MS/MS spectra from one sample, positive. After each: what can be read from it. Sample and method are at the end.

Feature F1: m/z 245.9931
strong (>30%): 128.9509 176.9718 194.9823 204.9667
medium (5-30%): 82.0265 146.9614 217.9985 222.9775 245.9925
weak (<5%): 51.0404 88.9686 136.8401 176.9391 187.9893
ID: Reads as inorganic or metal-containing ion. RT = 218 s

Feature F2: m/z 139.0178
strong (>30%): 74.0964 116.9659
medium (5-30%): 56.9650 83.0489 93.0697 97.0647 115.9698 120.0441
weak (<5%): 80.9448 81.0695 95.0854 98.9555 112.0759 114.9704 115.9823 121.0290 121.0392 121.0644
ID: Not annotated. RT = 219 s

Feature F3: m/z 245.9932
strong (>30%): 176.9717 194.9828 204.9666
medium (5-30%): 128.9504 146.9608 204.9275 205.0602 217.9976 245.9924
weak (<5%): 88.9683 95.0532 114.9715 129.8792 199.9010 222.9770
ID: Reads as inorganic or metal-containing ion. RT = 206 s

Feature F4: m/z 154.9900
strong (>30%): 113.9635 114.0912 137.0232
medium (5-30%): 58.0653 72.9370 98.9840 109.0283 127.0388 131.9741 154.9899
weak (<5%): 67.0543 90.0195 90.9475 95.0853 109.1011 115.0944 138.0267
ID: Reads as iron adduct ion (FeC4H7N2O+). This scan alone may not settle the call. RT = 217 s

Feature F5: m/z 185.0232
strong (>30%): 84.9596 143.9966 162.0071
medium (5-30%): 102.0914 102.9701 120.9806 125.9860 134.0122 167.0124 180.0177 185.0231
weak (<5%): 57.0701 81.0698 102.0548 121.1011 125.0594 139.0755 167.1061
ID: Reads as calcium adduct ion (CaC5H9N2O3+). RT = 217 s

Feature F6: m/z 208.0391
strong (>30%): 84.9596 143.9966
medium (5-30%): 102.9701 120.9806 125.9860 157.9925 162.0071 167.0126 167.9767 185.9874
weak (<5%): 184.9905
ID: Reads as calcium adduct ion (CaC7H10N3O2+). RT = 214 s

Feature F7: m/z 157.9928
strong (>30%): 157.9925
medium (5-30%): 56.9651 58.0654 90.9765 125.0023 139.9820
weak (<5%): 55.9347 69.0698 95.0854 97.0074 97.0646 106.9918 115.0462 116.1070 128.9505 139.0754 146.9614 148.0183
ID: Mass differences fit H2O to 139.9820. RT = 208 s

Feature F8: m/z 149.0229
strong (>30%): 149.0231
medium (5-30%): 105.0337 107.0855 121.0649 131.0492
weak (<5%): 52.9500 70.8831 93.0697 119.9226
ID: Best ion formula, uncertain: C8H5O3+. May be an in-source fragment. RT = 218 s

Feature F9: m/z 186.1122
strong (>30%): 57.0701 [C4H9+] 81.0698 [C6H9+] 84.9597 85.0282 [C4H5O2+] 88.0214 102.0548 [C4H8NO2+] 102.0913 [C5H12NO+] 121.1008 123.0804 [C8H11O+] 167.1065
medium (5-30%): 58.0653 [C3H8N+] 67.0543 [C5H7+] 85.0648 [C5H9O+] 102.9699 104.0704 [C4H10NO2+] 123.1164 132.9567 162.9671
ID: Best ion formula, uncertain: C9H16NO3+. RT = 203 s

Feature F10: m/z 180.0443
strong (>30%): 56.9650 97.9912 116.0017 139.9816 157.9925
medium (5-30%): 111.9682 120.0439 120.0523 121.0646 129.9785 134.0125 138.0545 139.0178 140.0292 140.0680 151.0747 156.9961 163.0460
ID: No confident match or formula. RT = 212 s

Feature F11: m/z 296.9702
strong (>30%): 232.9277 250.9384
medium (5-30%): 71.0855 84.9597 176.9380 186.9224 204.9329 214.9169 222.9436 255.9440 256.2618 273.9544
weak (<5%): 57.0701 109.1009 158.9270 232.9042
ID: Reads as inorganic or metal-containing ion. RT = 213 s

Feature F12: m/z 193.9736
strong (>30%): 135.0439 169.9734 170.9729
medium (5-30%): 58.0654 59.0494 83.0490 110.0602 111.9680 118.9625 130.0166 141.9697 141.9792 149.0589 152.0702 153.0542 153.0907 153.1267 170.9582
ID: No annotation. RT = 211 s

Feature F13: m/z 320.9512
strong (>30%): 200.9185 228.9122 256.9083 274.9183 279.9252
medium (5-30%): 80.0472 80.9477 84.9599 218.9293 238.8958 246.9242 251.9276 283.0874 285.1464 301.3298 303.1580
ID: Reads as inorganic or metal-containing ion. RT = 208 s

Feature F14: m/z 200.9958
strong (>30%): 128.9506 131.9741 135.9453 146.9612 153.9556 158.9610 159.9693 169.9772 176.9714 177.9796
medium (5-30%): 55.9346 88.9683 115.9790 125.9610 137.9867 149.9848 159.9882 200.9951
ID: Reads as inorganic or metal-containing ion. RT = 214 s

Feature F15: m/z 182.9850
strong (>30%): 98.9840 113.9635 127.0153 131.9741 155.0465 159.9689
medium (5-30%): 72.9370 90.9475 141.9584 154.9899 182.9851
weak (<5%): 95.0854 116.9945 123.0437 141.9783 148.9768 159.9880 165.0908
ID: Reads as inorganic or metal-containing ion. RT = 205 s

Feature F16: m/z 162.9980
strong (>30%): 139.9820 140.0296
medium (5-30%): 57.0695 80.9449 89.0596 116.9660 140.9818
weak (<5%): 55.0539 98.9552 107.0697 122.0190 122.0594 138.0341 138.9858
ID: Reads as inorganic or metal-containing ion. RT = 206 s

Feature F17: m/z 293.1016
strong (>30%): 257.0804 [C15H13O4+] 275.0904 [C15H15O5+]
medium (5-30%): 200.9181 228.9128 229.0872 246.9246 258.0837
weak (<5%): 81.0697 198.0681 201.0910 211.0749 213.0907 218.9284 219.0635 231.1017 239.0710 293.1005 [precursor]
ID: [M+H]+ of C15H16O6, probably Altenuene, COc1cc(O)c2c(c1)C1=CC(O)C(O)CC1(C)OC2=O. Likely class: Benzopyrans. RT = 210 s.
Structure candidates for C15H16O6 [M+H]+, most likely first: Altenuene, COc1cc(O)c2c(c1)C1=CC(O)C(O)CC1(C)OC2=O, p=0.81; not listed, p=0.19

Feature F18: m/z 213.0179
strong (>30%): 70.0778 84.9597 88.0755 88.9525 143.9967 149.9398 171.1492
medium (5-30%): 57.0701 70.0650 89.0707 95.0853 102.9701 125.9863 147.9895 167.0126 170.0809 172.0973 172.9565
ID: Reads as calcium adduct ion (CaC6H9N2O4+). RT = 216 s

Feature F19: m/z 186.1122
strong (>30%): 57.0701 [C4H9+] 81.0698 [C6H9+] 84.9595 85.0283 [C4H5O2+] 88.0215 102.0548 [C4H8NO2+] 102.0913 [C5H12NO+] 123.0802 [C8H11O+]
medium (5-30%): 58.0653 [C3H8N+] 83.0855 [C6H11+] 104.0705 [C4H10NO2+] 115.9539 121.1010 133.9646 143.9968 151.0755 [C9H11O2+] 162.9672 167.1066
ID: Best ion formula, uncertain: C9H16NO3+. RT = 214 s

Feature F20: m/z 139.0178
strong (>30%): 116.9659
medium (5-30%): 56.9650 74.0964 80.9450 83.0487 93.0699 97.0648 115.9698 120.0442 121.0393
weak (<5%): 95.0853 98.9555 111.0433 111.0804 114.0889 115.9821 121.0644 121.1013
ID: Unknown. RT = 209 s

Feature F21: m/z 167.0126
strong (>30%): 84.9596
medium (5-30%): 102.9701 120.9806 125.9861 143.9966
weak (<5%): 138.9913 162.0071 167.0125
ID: Reads as inorganic or metal-containing ion. RT = 211 s

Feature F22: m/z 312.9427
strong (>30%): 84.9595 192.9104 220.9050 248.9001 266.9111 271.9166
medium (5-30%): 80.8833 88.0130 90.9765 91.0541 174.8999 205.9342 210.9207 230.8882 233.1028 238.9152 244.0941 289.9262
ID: Reads as inorganic or metal-containing ion. RT = 219 s

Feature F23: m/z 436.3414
strong (>30%): 149.0232 [C8H5O3+]
medium (5-30%): 57.0701 [C4H9+] 71.0855 [C5H11+] 167.0339 [C8H7O4+]
weak (<5%): 66.9421 72.0204 89.9107 90.9769 150.0265 169.8377 253.1106
ID: C26H46NO4+; most likely C26H42O4 as [M+NH4]+. No structure assigned. Likely class: Benzene and substituted derivatives. RT = 214 s.
Structure candidates for C26H42O4 [M+NH4]+, most likely first: Dinonyl phthalate, CCCCCCCCCOC(=O)c1ccccc1C(=O)OCCCCCCCCC, p=0.11; Octyl decyl phthalate, CCCCCCCCCCOC(=O)c1ccccc1C(=O)OCCCCCCCC, p=0.05; 1-O-heptyl 2-O-undecyl benzene-1,2-dicarboxylate, CCCCCCCCCCCOC(=O)c1ccccc1C(=O)OCCCCCCC, p=0.04; bis(2-ethylheptyl) benzene-1,2-dicarboxylate, CCCCCC(CC)COC(=O)c1ccccc1C(=O)OCC(CC)CCCCC, p=0.03; not listed, p=0.77

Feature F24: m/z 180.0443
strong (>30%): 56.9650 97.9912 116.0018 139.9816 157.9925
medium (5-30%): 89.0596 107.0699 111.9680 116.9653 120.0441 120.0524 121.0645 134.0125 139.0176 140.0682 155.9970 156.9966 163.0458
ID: By mass alone: 107.0699 C4H11O3+, 89.0596 C4H9O2+. RT = 201 s

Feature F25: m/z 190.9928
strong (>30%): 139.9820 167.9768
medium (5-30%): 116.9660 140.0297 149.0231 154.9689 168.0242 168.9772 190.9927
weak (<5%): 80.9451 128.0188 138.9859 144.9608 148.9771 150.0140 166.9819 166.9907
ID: Reads as inorganic or metal-containing ion. RT = 201 s

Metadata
Sample origin: Alternaria
MS platform: Q Exactive
Sample: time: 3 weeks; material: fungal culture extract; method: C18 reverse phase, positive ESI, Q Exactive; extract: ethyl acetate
Study: Chemical and Genetic Fungal Diversity
